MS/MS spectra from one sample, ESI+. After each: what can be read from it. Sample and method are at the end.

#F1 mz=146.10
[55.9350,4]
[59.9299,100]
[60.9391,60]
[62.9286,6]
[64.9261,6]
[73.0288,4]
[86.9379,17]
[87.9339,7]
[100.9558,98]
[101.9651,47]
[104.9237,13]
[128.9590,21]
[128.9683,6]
Reads as inorganic or metal-containing ion. tR 934 s.

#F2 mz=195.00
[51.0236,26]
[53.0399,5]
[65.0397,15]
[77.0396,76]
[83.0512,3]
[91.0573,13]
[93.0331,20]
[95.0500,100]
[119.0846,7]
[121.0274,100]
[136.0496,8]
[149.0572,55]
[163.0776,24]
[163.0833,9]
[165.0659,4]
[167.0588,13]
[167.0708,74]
Unknown. tR 932 s.

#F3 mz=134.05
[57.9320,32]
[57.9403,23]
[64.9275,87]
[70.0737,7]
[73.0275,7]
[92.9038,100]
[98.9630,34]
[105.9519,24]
Reads as inorganic or metal-containing ion. tR 933 s.

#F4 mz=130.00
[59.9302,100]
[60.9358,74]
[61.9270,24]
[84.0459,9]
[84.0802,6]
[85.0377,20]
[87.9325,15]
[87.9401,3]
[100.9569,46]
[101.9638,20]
Reads as inorganic or metal-containing ion. tR 934 s.

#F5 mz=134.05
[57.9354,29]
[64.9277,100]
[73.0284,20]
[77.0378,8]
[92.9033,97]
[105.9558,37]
Reads as inorganic or metal-containing ion. tR 931 s.

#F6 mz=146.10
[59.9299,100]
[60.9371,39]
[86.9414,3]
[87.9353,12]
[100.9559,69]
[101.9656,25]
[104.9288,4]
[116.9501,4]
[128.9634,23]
Reads as inorganic or metal-containing ion. tR 931 s.

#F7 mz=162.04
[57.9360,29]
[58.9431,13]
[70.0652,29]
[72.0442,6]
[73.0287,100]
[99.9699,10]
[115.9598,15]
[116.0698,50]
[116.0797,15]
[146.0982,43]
Small ions: 73.0287 C3H5O2+, 72.0442 C3H6NO+. tR 933 s.

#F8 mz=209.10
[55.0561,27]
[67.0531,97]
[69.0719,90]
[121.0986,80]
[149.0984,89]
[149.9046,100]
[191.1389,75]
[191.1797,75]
Reads as inorganic or metal-containing ion. A better scan would help confirm this. tR 932 s.

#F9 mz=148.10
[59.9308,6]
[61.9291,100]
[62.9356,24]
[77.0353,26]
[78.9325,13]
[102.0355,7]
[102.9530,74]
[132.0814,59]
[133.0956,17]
Reads as inorganic or metal-containing ion. A better scan would help confirm this. tR 931 s.

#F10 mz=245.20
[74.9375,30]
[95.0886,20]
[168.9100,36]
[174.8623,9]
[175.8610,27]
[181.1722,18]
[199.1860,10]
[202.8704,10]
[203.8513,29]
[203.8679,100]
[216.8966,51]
Reads as inorganic or metal-containing ion. A better scan would help confirm this. tR 932 s.

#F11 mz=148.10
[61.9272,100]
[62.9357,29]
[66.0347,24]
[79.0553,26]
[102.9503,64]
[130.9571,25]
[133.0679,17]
Reads as inorganic or metal-containing ion. tR 933 s.

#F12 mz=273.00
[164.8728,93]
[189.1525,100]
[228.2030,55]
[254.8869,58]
Reads as inorganic or metal-containing ion. A better scan would help confirm this. tR 932 s.

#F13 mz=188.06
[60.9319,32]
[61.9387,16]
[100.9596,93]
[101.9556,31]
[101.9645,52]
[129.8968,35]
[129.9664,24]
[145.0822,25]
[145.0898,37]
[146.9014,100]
Reads as inorganic or metal-containing ion. tR 933 s.

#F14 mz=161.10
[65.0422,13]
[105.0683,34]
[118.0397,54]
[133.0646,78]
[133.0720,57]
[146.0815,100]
Unknown. tR 934 s.

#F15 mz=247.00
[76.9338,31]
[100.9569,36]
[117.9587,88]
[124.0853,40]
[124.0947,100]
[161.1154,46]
Reads as inorganic or metal-containing ion. A better scan would help confirm this. tR 932 s.

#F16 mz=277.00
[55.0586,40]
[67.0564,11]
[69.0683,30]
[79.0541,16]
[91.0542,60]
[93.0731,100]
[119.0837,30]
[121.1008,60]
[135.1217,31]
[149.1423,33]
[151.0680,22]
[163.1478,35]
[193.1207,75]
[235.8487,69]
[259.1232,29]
Small ions: 91.0542 C7H7+, 79.0541 C6H7+. tR 934 s.

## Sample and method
Organism: Mus musculus
Instrument: ABI Sciex 5600 TripleTOF
Treatment: none (chow diet)
Material: serum
Genotype: Ahr heterozygous (Ahr+/-)
Sample: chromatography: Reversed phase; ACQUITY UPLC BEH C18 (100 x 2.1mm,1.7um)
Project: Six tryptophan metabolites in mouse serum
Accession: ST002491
